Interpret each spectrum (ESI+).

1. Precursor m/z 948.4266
  120.0793	0.10 = C8H10N+
  136.0744	0.21 = C8H10NO+
  159.0902	0.20 = C10H11N2+
  188.0702	0.43 = C11H10NO2+
  205.0961	1.00 = C11H13N2O2+
  206.0986	0.12
  257.1291	0.38
  276.1330	0.22 = C14H18N3O3+
  285.1224	0.37
  302.1495	0.53
  303.1515	0.16
  328.1656	0.18
  356.1605	0.11
  373.1867	0.52
  374.1885	0.11
  489.2137	0.12
  514.2449	0.11
  516.2615	0.13
  560.2503	0.44
  561.2527	0.19
  577.2783	0.14
  948.4273	0.24 = C49H58N9O11+ (precursor)
What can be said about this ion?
Tentative composition C49H58N9O11+. (p = 0.72). It comes off at 4.8 min.

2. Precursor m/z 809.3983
  141.0180	0.17 = C6H5O4+
  149.1323	0.35 = C11H17+
  159.0276	0.13 = C6H7O5+
  161.1310	0.13 = C12H17+
  163.1471	0.16 = C12H19+
  177.1629	0.13 = C13H21+
  187.1479	0.18 = C14H19+
  189.1631	0.52 = C14H21+
  191.1792	0.19 = C14H23+
  201.1639	0.33 = C15H21+
  203.1785	0.70 = C15H23+
  205.1587	0.15 = C14H21O+
  215.1796	0.16 = C16H23+
  249.1847	0.17 = C16H25O2+
  391.3366	0.30 = C22H47O5+
  409.3452	0.65 = C29H45O+
  410.3506	0.22
  437.3407	1.00
  438.3443	0.30
  455.3504	0.47 = C30H47O3+
  456.3549	0.14
  745.3844	0.13
Identity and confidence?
Tentative composition C41H61O16+. (p = 0.69). It comes off at 5.0 min.
Chance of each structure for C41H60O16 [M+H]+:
- CC1(C)CCC2(C(=O)O)CCC3(C)C(=CCC4C5(C)CCC(OC6OC(C(=O)O)C7OC(O)(C(=O)O)C(OCC(=O)O)OC7C6O)C(C)(CO)C5CCC43C)C2C1 (in silico) 0.13
- other 0.87

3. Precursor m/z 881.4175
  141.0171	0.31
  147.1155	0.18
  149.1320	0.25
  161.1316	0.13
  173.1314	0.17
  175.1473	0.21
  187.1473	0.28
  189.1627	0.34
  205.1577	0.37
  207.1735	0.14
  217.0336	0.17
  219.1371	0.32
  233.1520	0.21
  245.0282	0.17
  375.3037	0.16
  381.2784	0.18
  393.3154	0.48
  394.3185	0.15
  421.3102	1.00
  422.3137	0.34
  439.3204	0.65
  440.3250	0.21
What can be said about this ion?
By mass alone: 173.1314 C13H17+, 161.1316 C12H17+, 149.1320 C11H17+, 147.1155 C11H15+. No confident formula. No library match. It comes off at 4.8 min.

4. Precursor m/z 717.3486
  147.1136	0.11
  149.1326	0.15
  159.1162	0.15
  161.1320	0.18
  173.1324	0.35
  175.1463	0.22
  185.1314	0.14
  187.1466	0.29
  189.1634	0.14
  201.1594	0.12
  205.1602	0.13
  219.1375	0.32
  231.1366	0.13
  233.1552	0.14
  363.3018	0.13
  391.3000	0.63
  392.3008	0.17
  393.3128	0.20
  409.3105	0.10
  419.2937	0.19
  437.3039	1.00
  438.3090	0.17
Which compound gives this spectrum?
By mass alone: 161.1320 C12H17+, 159.1162 C12H15+, 149.1326 C11H17+. Candidate ion formulas, none certain: C33H58NaO13S+ (score 0.14, explains 100%). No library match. It comes off at 5.0 min.

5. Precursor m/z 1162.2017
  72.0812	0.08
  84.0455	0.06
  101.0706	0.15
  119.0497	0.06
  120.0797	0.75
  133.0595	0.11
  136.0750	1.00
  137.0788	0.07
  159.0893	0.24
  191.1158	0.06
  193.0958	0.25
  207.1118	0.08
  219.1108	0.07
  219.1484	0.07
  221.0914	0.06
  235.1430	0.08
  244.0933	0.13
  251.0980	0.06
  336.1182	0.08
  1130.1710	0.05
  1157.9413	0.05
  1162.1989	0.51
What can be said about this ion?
By mass alone: 120.0797 C8H10N+, 101.0706 C4H9N2O+, 72.0812 C4H10N+. Often a marker: 120.0797 (phenylalanine immonium); isomers are possible. No confident formula. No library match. It comes off at 4.9 min.

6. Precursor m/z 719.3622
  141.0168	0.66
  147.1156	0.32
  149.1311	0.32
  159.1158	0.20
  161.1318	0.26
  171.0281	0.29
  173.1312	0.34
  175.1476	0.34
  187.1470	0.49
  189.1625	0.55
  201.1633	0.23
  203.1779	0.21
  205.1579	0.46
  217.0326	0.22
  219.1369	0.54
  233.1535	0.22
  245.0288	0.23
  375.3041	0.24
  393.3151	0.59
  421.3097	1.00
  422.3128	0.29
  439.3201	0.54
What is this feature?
By mass alone: 173.1312 C13H17+, 161.1318 C12H17+, 159.1158 C12H15+, 149.1311 C11H17+, 147.1156 C11H15+. Candidate ion formulas, none certain: C38H55O13+ (score 0.23, explains 100%). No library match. It comes off at 4.8 min.

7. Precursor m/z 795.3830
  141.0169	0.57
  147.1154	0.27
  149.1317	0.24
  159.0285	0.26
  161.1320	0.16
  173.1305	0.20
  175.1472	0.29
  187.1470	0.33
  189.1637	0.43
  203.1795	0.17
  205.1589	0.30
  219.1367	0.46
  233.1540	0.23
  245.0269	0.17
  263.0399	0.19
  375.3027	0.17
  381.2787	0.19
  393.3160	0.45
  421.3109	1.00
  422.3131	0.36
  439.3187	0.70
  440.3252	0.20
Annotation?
By mass alone: 161.1320 C12H17+, 149.1317 C11H17+. No confident formula. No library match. It comes off at 4.8 min.

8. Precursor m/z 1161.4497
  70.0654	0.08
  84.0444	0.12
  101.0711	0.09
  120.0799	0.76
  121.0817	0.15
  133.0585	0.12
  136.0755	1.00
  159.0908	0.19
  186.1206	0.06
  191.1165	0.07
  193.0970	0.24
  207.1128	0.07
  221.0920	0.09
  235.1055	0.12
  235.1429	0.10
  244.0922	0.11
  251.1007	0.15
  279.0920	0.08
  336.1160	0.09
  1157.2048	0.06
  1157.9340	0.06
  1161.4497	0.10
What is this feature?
By mass alone: 120.0799 C8H10N+, 101.0711 C4H9N2O+, 84.0444 C4H6NO+, 70.0654 C4H8N+. Often a marker: 120.0799 (phenylalanine immonium); isomers are possible. No confident formula. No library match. It comes off at 4.9 min.

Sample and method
Source given for the study: food metagenome
Acquired on: maXis
Study design: Untargeted LC-MS/MS metabolomics of a wide range of fruit, vegetable and other plant foods extracted with ethanol, as part of the Global FoodOmics project. Runs are single food items, with solvent blanks and standard mixes; no treatment comparison is intended.
Preparation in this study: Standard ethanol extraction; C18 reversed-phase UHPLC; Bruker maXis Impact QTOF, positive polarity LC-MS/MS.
Material: red chard, stem
Method: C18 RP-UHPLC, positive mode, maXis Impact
Extract: ethanol
Title: GFOP - Food - Plate20 fruit/veg
